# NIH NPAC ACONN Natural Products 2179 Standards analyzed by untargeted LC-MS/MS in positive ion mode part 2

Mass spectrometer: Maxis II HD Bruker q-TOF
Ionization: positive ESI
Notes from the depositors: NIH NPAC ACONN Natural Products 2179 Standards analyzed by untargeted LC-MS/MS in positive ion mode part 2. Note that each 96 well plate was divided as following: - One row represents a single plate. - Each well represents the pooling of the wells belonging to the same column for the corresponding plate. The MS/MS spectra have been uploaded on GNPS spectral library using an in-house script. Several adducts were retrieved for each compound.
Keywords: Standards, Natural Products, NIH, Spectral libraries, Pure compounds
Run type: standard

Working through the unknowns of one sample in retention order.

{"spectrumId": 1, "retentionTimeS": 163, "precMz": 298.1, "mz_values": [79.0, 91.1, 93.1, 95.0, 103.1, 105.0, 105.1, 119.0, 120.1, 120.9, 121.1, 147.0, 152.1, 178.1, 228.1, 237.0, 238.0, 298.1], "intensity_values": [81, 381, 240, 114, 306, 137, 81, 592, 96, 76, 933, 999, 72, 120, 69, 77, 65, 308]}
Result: Ion formula probably C18H20NO3+. This scan alone may not settle the call. Confidence 0.86.

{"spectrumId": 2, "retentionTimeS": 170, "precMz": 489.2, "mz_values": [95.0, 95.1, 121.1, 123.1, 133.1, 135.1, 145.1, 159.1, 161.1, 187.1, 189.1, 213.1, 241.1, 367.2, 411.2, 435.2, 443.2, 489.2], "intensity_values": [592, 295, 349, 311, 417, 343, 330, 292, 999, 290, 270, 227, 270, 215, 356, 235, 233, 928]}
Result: Tentatively CC1(C)OC(=O)CC(O)C2(C)C1CC(=O)C1(C)C2C(O)CC2(C)C(c3ccoc3)OC(=O)C3OC321 or a related isomer (C26H32O9, [M+H]+). Confidence 0.55.
Possible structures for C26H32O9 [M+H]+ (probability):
  CC1(C)OC(=O)CC(O)C2(C)C1CC(=O)C1(C)C2C(O)CC2(C)C(c3ccoc3)OC(=O)C3OC321 0.50
  isolimonoic acid, CC1(C)OCC2(C(O)CC(=O)O)C1CC(=O)C1(C)C2CCC2(C)C(c3ccoc3)OC(=O)C3OC321 0.06
  Ichangin, CC(C)(O)C1CC(=O)C2(C)C(CCC3(C)C(c4ccoc4)OC(=O)C4OC432)C12COC(=O)CC2O 0.05
  CC1(C)OCC2(C=CC(=O)O)C1C(O)C(O)C1(C)C2CCC2(C)C(c3ccoc3)OC(=O)C3OC321 0.04
  not listed 0.35

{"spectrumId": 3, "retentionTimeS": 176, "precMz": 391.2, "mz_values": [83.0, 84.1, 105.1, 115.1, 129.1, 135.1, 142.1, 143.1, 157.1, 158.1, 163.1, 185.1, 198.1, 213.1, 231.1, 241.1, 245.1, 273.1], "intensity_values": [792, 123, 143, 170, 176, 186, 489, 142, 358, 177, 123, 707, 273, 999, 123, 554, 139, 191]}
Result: Ion formula probably C21H27O7+. Confidence 0.83.

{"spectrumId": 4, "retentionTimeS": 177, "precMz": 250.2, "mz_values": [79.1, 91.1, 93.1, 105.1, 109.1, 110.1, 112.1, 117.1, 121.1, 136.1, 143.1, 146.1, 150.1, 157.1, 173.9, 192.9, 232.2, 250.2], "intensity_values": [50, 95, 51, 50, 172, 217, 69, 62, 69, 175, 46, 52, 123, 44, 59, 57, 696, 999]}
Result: Ion formula probably C15H24NO2+. Confidence 0.59.

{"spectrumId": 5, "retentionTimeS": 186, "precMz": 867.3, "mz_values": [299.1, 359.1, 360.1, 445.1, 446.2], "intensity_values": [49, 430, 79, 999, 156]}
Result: Ion formula probably C42H52NaO18+. Another ion of the same compound would help confirm this. Confidence 0.66.

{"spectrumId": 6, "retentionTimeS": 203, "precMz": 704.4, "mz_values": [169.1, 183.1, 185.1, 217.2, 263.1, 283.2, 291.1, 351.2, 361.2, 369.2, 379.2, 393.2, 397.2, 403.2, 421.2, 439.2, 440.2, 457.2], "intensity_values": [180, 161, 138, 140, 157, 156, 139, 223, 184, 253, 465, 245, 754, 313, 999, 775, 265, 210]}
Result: Ion formula probably C37H54NO12+. Confidence 0.59.
